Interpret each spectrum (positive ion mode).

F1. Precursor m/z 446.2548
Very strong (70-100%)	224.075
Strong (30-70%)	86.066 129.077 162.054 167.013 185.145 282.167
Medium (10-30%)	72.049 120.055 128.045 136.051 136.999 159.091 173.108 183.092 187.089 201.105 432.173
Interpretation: By mass alone: 120.055 C6H6N3+. Observed at 2.4 min.

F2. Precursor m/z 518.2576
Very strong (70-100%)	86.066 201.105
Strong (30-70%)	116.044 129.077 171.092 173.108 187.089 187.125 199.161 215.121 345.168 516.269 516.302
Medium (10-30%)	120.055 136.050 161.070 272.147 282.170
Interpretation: By mass alone: 173.108 C11H13N2+, 171.092 C11H11N2+, 120.055 C6H6N3+. Observed at 2.4 min.

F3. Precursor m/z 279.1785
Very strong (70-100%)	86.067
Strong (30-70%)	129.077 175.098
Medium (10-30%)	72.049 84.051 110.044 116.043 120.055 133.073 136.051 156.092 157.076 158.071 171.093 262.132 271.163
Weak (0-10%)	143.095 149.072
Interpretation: No confident match or formula. Observed at 2.5 min.

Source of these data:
Sample origin: Ramaria gelatonosa var. oregonensis
Instrument: impact HD
Study design: Wild mushroom fruiting bodies collected at a regional mushroom festival were profiled by untargeted LC-MS/MS to catalogue their metabolites. Samples are many different species with no treatment groups; blanks and QC runs are included.
Setting: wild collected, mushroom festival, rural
Extract: methanol
Material: mushroom fruiting body tissue
Title: Mount Pisgah Mushrooms 2019 Samples
